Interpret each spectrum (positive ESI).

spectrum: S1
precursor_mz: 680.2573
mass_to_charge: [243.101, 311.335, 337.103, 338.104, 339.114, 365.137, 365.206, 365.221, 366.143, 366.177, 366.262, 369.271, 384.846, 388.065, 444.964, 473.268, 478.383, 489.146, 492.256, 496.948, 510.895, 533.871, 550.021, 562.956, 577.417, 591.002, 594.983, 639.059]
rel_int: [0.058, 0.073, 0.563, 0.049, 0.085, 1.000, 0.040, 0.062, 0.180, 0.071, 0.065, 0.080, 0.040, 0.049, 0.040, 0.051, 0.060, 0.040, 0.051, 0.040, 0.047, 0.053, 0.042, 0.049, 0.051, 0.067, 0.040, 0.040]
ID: Tentative formulas, best first: C32H42NO15+ (score 0.11, explains 69%). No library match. tR 0.1 min.

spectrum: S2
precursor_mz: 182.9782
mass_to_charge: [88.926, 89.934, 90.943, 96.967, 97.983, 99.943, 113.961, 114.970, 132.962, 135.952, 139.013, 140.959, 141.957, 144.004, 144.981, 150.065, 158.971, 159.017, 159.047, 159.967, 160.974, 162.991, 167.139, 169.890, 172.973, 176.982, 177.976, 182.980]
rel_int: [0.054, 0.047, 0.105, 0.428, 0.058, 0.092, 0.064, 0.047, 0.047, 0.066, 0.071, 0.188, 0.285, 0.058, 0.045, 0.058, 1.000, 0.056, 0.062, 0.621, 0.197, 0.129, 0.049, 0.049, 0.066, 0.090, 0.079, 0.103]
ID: Likely inorganic or metal-containing ion. Estimated probability 0.80. tR 0.2 min.

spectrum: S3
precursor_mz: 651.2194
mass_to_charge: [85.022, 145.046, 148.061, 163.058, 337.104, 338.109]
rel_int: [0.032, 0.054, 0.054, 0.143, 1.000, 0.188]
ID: Composition C36H36NaO10+; not identified further. A better scan would help confirm this. Estimated probability 0.94. tR 0.3 min.

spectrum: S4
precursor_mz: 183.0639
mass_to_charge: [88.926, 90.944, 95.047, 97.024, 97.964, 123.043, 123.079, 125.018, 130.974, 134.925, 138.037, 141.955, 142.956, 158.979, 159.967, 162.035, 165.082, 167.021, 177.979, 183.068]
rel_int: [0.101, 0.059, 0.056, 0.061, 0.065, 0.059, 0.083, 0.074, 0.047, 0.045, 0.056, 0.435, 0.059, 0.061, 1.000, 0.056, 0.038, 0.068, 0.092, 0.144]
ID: Likely inorganic or metal-containing ion. A better scan would help confirm this. Estimated probability 0.69. tR 0.7 min.

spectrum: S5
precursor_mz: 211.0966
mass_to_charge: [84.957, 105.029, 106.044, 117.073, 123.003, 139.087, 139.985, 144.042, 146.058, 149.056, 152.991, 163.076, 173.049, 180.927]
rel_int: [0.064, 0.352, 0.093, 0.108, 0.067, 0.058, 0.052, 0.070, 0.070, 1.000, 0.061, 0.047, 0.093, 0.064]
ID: Composition C11H15O4+; not identified further. A better scan would help confirm this. Much of the strong signal is not assigned to this ion. tR 0.8 min.

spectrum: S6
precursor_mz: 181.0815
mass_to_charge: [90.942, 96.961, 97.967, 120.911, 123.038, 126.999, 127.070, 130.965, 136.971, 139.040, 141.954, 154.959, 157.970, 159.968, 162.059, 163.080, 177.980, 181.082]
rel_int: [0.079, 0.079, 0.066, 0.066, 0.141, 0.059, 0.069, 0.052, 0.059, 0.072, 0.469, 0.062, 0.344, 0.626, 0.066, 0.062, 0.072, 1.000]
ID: Tentative composition C8H14NaO3+. Another ion of the same compound would help confirm this. Much of the strong signal is not assigned to this ion. tR 1.1 min.

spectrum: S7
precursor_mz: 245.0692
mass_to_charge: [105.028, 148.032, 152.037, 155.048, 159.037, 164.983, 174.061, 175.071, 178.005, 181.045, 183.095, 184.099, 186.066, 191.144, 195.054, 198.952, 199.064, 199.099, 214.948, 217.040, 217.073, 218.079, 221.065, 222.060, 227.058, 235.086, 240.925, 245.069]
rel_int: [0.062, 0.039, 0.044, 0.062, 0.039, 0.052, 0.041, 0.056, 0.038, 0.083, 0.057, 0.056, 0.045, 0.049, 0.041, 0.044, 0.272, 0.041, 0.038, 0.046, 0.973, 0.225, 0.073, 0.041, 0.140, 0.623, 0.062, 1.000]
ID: Neutral losses: H2O to 227.058, CO to 217.073, CH2O2 to 199.064. No confident formula. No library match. tR 1.5 min.

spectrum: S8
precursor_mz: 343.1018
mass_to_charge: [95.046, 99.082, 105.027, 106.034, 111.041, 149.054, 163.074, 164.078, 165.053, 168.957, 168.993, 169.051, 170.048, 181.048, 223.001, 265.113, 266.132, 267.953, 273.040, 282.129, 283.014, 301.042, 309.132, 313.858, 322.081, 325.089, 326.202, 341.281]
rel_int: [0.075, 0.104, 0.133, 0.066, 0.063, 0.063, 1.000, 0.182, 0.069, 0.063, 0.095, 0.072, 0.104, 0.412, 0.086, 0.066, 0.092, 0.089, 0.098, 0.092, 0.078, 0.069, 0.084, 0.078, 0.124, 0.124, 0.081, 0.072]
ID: Neutral losses: H2O to 325.089, C6H10O5 to 181.048. C15H19O9+; most likely C15H20O10 as [M+H-H2O]+. No structure assigned. A better scan would help confirm this. Estimated probability 0.86. tR 2.2 min.
Ranked candidates for C15H20O10 [M+H-H2O]+: COc1cc(C(=O)OCC2OC(O)C(O)C(O)C2O)cc(OC)c1O (42%); Benzoic acid + 1O, 2MeO, O-Hex, COc1cc(C(=O)OC2OC(CO)C(O)C(O)C2O)cc(OC)c1O (8%); COc1cc(C(=O)OC2C(O)OC(CO)C(O)C2O)cc(OC)c1O (4%); COc1cc(C(=O)OCC(O)C(O)C(O)C(O)C=O)cc(OC)c1O (in silico) (3%); none of these (43%)

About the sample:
Organism or sample type: Homo sapiens
Acquired on: maXis
Study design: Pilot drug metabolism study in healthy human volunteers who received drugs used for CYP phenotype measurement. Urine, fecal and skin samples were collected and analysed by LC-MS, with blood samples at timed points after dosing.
Sample: material: skin; clinical group: healthy
Title: DrugMetabolism
